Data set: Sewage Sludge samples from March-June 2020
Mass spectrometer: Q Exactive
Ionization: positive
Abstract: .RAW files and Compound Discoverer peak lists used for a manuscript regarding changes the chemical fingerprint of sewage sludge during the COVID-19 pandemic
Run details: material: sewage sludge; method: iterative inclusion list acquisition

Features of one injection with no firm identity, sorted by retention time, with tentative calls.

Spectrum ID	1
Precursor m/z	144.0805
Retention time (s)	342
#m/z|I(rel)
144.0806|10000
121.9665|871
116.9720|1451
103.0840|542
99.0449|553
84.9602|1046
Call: Ion formula probably C10H10N+. May be an in-source fragment.

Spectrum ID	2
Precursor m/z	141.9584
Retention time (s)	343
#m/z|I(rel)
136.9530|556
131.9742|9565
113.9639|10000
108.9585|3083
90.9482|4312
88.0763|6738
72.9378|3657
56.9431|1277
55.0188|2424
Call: Reads as inorganic or metal-containing ion.

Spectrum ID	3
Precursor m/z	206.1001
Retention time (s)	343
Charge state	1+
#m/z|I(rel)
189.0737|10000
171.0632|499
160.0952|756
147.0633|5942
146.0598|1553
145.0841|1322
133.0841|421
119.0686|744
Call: Ion formula C11H13N2O2+; adduct and structure open. The selected precursor is its M+1 isotope peak.

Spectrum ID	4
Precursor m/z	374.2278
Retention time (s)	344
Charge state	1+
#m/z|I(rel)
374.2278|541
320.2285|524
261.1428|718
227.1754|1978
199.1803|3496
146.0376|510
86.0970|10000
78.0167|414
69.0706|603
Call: [M+H]+ of C17H31N3O6; a weak lead is Ile-Ile-Glu, CCC(C)C(N)C(=O)NC(C(=O)NC(CCC(=O)O)C(=O)O)C(C)CC or something close to it.
Annotated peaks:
  69.0706 C5H9+
  86.0970 C5H12N+
  199.1803 C11H23N2O+
  227.1754 C12H23N2O2+
  374.2278 C17H32N3O6+ (precursor)
Structure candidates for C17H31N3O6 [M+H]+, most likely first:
  Ile-Ile-Glu, CCC(C)C(N)C(=O)NC(C(=O)NC(CCC(=O)O)C(=O)O)C(C)CC (0.16)
  Leu-Leu-Glu, CC(C)CC(N)C(=O)NC(CC(C)C)C(=O)NC(CCC(=O)O)C(=O)O (0.10)
  Ile-Leu-Glu, CCC(C)C(N)C(=O)NC(CC(C)C)C(=O)NC(CCC(=O)O)C(=O)O (0.07)
  Leu-Ile-Glu, CCC(C)C(NC(=O)C(N)CC(C)C)C(=O)NC(CCC(=O)O)C(=O)O (0.05)
  none of these (0.62)

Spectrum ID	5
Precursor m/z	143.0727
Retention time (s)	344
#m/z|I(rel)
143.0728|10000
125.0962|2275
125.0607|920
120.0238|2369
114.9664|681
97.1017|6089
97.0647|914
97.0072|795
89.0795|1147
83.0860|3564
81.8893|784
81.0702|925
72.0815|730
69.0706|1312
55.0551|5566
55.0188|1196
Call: Low-mass fragments fit 83.0860 C6H11+, 81.0702 C6H9+.

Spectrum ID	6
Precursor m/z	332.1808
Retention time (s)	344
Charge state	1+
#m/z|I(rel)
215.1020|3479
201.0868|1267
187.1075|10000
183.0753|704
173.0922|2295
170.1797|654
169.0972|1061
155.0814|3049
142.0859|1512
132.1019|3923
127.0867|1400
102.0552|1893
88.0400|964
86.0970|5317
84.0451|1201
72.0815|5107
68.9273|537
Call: [M+H]+ of C14H25N3O6; a weak lead is Asp-Val-Val, CC(C)C(NC(=O)C(NC(=O)C(N)CC(=O)O)C(C)C)C(=O)O or something close to it. Class: Polypeptides.
Annotated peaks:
  72.0815 C4H10N+
  84.0451 C4H6NO+
  86.0970 C5H12N+
  88.0400 C3H6NO2+
  102.0552 C4H8NO2+
  127.0867 C6H11N2O+
  132.1019 C6H14NO2+
  142.0859 C7H12NO2+
  155.0814 C7H11N2O2+
  169.0972 C8H13N2O2+
  173.0922 C7H13N2O3+
  187.1075 C8H15N2O3+
  201.0868 C8H13N2O4+
Structure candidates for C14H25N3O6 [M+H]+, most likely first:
  Asp-Val-Val, CC(C)C(NC(=O)C(NC(=O)C(N)CC(=O)O)C(C)C)C(=O)O (0.61)
  none of these (0.39)

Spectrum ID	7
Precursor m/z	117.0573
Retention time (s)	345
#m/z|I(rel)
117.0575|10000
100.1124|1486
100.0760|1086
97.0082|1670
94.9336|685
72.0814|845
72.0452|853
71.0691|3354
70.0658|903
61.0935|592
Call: Unassigned.

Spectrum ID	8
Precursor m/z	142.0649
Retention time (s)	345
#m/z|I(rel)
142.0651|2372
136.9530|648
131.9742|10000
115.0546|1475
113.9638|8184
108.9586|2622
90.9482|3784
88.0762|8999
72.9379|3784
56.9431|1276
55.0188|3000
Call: Reads as inorganic or metal-containing ion.

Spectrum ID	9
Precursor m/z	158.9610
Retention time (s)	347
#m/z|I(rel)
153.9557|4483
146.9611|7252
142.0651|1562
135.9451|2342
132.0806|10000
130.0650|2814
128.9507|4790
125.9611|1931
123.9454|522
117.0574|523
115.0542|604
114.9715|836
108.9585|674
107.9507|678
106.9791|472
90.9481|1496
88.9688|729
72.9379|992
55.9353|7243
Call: Reads as inorganic or metal-containing ion.

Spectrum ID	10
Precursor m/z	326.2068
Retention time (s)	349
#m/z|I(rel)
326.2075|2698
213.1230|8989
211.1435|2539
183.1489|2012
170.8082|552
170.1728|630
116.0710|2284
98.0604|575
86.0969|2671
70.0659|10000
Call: [M+H]+ of C16H27N3O4; a weak lead is Ile-Pro-Pro, CCC(C)C(N)C(=O)N1CCCC1C(=O)N1CCCC1C(=O)O or something close to it. Class: Polypeptides.
Annotated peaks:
  70.0659 C4H8N+
  86.0969 C5H12N+
  98.0604 C5H8NO+
  116.0710 C5H10NO2+
  183.1489 C10H19N2O+
  213.1230 C10H17N2O3+
  326.2075 C16H28N3O4+ (precursor)
Structure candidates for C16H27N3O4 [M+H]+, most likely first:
  Ile-Pro-Pro, CCC(C)C(N)C(=O)N1CCCC1C(=O)N1CCCC1C(=O)O (0.57)
  Leu-Pro-Pro, CC(C)CC(N)C(=O)N1CCCC1C(=O)N1CCCC1C(=O)O (0.13)
  none of these (0.30)

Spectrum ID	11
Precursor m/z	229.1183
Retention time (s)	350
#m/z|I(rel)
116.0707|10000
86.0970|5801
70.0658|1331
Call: Ion formula probably C10H17N2O4+. Class: Carboxylic acids and derivatives.
Annotated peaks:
  70.0658 C4H8N+
  86.0970 C5H12N+
  116.0707 C5H10NO2+

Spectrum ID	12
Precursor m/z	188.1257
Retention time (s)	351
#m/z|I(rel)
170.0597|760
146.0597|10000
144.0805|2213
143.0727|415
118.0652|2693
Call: Ion formula probably C12H15N2+. The selected precursor is its M+1 isotope peak.

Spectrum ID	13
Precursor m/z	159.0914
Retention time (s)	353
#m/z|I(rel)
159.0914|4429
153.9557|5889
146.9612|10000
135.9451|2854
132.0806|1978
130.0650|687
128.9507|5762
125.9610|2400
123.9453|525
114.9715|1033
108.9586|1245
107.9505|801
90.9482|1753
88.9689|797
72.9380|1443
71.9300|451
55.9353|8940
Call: Reads as inorganic or metal-containing ion.

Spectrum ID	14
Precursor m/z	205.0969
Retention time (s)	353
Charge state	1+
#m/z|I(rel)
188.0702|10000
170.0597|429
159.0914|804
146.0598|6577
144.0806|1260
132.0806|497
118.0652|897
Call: [M+H]+ of C11H12N2O2, probably Tryptophan, NC(Cc1c[nH]c2ccccc12)C(=O)O. Class: Indoles and derivatives.
Annotated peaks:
  118.0652 C8H8N+ (loss of C3H5NO2)
  132.0806 C9H10N+ (loss of C2H3NO2)
  144.0806 C10H10N+ (loss of CH3NO2)
  146.0598 C9H8NO+ (loss of C2H5NO)
  159.0914 C10H11N2+ tryptophan immonium
  170.0597 C11H8NO+ (loss of H2O + NH3)
  188.0702 C11H10NO2+ (loss of NH3)
Structure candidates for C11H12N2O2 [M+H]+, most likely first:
  Tryptophan, NC(Cc1c[nH]c2ccccc12)C(=O)O (0.84)
  none of these (0.16)

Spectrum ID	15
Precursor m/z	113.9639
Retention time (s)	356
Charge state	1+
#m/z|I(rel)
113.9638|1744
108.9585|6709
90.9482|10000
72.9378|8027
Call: Likely iron adduct ion: FeC2H4NO+.

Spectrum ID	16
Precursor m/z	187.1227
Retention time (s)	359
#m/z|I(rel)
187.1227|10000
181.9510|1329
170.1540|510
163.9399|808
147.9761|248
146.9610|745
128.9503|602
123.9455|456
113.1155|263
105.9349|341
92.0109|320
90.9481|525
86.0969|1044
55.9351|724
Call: Ion formula C12H15N2+; adduct and structure open. A better scan would help confirm this.
